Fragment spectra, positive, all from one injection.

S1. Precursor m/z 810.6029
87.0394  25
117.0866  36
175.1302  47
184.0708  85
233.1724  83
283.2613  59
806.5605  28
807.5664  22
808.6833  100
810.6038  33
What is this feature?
Tentative composition C46H85NO8P+. This scan alone may not settle the call. Observed at 9.8 min.

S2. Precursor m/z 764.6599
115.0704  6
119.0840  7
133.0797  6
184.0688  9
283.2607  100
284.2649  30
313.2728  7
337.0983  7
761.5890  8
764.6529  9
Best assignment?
Tentative composition C43H90NO9+. This scan alone may not settle the call. Observed at 9.9 min.

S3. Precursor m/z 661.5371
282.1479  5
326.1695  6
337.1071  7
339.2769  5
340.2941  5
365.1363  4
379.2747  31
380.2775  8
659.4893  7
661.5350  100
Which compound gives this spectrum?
No confident formula. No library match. Observed at 9.9 min.

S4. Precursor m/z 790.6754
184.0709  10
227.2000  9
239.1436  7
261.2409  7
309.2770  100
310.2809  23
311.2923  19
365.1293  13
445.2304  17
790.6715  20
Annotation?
Tentative composition C45H92NO9+. This scan alone may not settle the call. Observed at 9.9 min.
Annotated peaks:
  m/z 790.6715 C45H92NO9+ precursor
  m/z 311.2923 C20H39O2+
  m/z 309.2770 C20H37O2+
  m/z 261.2409 C15H33O3+
  m/z 239.1436 C17H19O+
  m/z 227.2000 C14H27O2+

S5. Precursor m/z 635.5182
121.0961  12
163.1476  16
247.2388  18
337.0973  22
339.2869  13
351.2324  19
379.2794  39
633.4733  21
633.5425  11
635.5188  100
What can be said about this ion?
Tentative composition C37H72NaO6+. Another ion of the same compound would help confirm this. Observed at 9.9 min.

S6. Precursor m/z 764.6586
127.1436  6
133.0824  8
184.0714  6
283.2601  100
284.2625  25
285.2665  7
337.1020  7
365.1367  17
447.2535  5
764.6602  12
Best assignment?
Tentative composition C43H90NO9+. This scan alone may not settle the call. Much of the strong signal is not assigned to this ion. Observed at 9.9 min.

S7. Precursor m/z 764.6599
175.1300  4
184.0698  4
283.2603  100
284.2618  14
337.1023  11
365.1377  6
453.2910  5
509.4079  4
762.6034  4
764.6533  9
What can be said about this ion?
Tentative composition C43H90NO9+. This scan alone may not settle the call. Much of the strong signal is not assigned to this ion. Observed at 10.0 min.

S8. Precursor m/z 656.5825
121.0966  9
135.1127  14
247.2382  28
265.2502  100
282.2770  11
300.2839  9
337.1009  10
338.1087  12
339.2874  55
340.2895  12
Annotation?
Tentative composition C39H78NO6+. Observed at 10.0 min.

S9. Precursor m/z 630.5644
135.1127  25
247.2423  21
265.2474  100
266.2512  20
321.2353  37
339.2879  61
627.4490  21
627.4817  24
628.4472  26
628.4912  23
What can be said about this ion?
Likely formula C37H72O6 ([M+NH4]+, ion C37H76NO6+). Much of the strong signal is not assigned to this ion. Observed at 10.0 min.

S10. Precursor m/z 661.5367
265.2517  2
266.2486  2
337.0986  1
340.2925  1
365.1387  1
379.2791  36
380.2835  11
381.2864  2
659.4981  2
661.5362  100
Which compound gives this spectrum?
Tentative composition C39H74NaO6+. Observed at 10.0 min.
Annotated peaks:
  m/z 661.5362 C39H74NaO6+ precursor
  m/z 379.2791 C21H40NaO4+
  m/z 265.2517 C18H33O+

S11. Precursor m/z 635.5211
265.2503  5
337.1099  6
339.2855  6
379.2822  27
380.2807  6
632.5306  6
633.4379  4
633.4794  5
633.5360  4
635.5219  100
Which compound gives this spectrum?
Tentative composition C37H72NaO6+. Observed at 10.0 min.
Possible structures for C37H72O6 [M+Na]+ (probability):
  CCCCCCCCCCCCCCCC(=O)OC(CCCCCCCCCCC)CCCCCC(=O)OCC(O)CO 8%
  CCCCCCCCCCCCCCCC(=O)OC(CCCCCCCCC)CCCCCCCC(=O)OCC(O)CO 8%
  CCCCCCCCCCCCCCCC(=O)OC(CCCCCCCCCCC)CCCCCC(=O)OC(CO)CO 7%
  CCCCCCCCCCCCCCCC(=O)OCC(CO)(CO)COC(=O)CCCCCCCCCCCCCCC 7%
  none of these 70%
Annotated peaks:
  m/z 635.5219 C37H72NaO6+ precursor
  m/z 379.2822 C21H40NaO4+
  m/z 339.2855 C19H40NaO3+
  m/z 265.2503 C16H34NaO+

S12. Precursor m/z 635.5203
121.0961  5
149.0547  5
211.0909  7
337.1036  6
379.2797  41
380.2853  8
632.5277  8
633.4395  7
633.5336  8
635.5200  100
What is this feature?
Tentative composition C37H72NaO6+. Observed at 10.1 min.

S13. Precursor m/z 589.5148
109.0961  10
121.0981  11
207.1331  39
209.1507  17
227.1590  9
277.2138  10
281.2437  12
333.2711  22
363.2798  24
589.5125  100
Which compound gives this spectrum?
Tentative composition C36H70NaO4+. Another ion of the same compound would help confirm this. Observed at 10.1 min.

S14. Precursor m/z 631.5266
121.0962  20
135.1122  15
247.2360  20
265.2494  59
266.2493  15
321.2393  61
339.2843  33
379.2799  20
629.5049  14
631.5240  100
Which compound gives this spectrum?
Tentative composition C38H72NaO5+. Observed at 10.1 min.
Annotated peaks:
  m/z 631.5240 C38H72NaO5+ precursor
  m/z 379.2799 C21H40NaO4+
  m/z 339.2843 C19H40NaO3+
  m/z 321.2393 C18H34NaO3+
  m/z 265.2494 C16H34NaO+

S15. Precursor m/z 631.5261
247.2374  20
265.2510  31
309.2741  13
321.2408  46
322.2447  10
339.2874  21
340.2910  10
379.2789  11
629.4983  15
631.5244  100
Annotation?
Tentative composition C38H72NaO5+. Observed at 10.1 min.
Annotated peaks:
  m/z 631.5244 C38H72NaO5+ precursor
  m/z 379.2789 C21H40NaO4+
  m/z 309.2741 C18H38NaO2+
  m/z 265.2510 C18H33O+

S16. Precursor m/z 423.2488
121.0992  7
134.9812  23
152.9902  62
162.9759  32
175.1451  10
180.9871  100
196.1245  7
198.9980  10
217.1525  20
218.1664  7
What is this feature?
Tentative composition C20H40O7P+. This scan alone may not settle the call. Much of the strong signal is not assigned to this ion. Observed at 10.2 min.

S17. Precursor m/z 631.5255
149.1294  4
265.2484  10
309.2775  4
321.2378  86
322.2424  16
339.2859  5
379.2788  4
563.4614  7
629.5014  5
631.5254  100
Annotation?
Likely formula C38H72O5 ([M+Na]+, ion C38H72NaO5+). Likely class: Glycerolipids. Observed at 10.2 min.
Annotated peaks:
  m/z 631.5254 C38H72NaO5+ precursor
  m/z 563.4614 C33H64NaO5+ loss of C5H8
  m/z 379.2788 C21H40NaO4+
  m/z 339.2859 C19H40NaO3+
  m/z 321.2378 C18H34NaO3+
  m/z 309.2775 C20H37O2+
  m/z 265.2484 C16H34NaO+

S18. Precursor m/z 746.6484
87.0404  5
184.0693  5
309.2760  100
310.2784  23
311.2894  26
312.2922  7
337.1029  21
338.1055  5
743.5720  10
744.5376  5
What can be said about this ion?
Tentative composition C43H88NO8+. Another ion of the same compound would help confirm this. Observed at 10.2 min.

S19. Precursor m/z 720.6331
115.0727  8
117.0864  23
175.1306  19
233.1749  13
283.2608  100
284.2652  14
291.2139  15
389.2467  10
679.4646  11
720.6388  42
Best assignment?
Tentative composition C41H86NO8+. This scan alone may not settle the call. Observed at 10.3 min.

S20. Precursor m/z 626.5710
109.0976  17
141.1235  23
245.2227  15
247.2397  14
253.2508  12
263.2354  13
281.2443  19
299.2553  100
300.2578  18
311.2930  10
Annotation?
Ion formula C38H76NO5+; adduct and structure open. Observed at 10.3 min.

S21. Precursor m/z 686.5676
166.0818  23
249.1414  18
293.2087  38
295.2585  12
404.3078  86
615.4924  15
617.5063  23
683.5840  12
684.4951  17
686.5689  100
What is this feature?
Tentative composition C43H76NO5+. This scan alone may not settle the call. Observed at 10.4 min.

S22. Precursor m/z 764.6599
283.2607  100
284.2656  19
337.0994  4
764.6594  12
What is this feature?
Tentative composition C43H90NO9+. This scan alone may not settle the call. Observed at 10.4 min.

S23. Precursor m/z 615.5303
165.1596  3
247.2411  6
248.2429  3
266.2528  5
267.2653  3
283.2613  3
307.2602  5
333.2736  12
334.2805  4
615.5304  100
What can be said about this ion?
No confident formula. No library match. Observed at 10.4 min.

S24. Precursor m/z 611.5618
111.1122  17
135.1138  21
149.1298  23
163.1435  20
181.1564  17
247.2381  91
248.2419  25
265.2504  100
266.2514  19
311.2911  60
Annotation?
Small ions: 163.1435 C7H19N2O2+. No confident formula. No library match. Observed at 10.4 min.

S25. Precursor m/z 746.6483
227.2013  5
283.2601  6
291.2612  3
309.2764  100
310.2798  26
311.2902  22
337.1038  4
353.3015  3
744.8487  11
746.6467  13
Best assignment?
Tentative composition C43H88NO8+. Another ion of the same compound would help confirm this. Observed at 10.5 min.
Annotated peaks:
  m/z 746.6467 C43H88NO8+ precursor
  m/z 309.2764 C20H37O2+

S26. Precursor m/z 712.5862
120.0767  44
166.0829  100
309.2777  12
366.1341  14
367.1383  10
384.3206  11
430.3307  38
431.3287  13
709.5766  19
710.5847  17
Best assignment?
Tentative composition C45H78NO5+. Observed at 10.5 min.
Annotated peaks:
  m/z 430.3307 C27H44NO3+
  m/z 309.2777 C20H37O2+

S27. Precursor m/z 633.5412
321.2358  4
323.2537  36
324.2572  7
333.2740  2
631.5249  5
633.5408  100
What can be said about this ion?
Tentative composition C38H74NaO5+. Another ion of the same compound would help confirm this. Observed at 10.5 min.
Annotated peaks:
  m/z 633.5408 C38H74NaO5+ precursor
  m/z 333.2740 C20H38NaO2+
  m/z 323.2537 C18H36NaO3+

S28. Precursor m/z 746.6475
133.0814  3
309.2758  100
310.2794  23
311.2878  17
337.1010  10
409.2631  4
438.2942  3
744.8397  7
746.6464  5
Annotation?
Tentative composition C43H88NO8+. Another ion of the same compound would help confirm this. Observed at 10.5 min.

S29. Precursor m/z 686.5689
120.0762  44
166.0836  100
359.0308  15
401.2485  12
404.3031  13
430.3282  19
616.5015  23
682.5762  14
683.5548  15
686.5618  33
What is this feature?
Tentative composition C43H76NO5+. Observed at 10.5 min.

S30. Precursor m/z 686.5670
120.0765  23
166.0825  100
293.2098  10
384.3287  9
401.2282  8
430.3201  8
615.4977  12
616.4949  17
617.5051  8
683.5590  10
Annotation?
Likely formula C43H72O5 ([M+NH4]+, ion C43H76NO5+). This scan alone may not settle the call. Observed at 10.6 min.
Possible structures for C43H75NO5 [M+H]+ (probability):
  CCCCCCCCCCCCCCCC(=O)OC(CCCCCCCCCCCCCCC)CC(=O)NC(Cc1ccccc1)C(=O)O 15%
  none of these 85%
Annotated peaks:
  m/z 616.4949 C38H66NO5+ loss of C5H10
  m/z 615.4977 C39H67O5+ loss of C4H9N
  m/z 293.2098 C18H29O3+

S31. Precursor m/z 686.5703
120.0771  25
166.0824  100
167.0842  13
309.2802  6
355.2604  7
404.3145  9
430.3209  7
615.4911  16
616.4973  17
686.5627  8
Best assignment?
Tentative composition C43H76NO5+. Observed at 10.6 min.
Possible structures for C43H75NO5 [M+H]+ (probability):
  CCCCCCCCCCCCCCCC(=O)OC(CCCCCCCCCCCCCCC)CC(=O)NC(Cc1ccccc1)C(=O)O 20%
  none of these 80%
Annotated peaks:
  m/z 686.5627 C43H76NO5+ precursor
  m/z 404.3145 C25H42NO3+
  m/z 355.2604 C24H35O2+

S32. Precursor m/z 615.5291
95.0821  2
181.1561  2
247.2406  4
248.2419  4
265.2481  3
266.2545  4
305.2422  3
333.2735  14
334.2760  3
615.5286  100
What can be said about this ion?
Tentative composition C38H72NaO4+. Observed at 10.8 min.

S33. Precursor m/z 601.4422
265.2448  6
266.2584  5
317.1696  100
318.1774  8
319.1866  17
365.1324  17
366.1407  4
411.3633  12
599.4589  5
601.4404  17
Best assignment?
Tentative composition C37H61O6+. This scan alone may not settle the call. Much of the strong signal is not assigned to this ion. Observed at 10.9 min.

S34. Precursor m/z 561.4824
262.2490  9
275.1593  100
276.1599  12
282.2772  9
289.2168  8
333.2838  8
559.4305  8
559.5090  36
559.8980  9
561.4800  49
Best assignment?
Tentative composition C34H66NaO4+. This scan alone may not settle the call. Observed at 10.9 min.

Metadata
Organism or sample type: Homo sapiens
Acquired on: maXis
Study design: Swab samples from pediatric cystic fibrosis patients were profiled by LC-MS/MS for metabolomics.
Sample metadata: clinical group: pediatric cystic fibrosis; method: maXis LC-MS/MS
Data set: Pediatric CF samples
MassIVE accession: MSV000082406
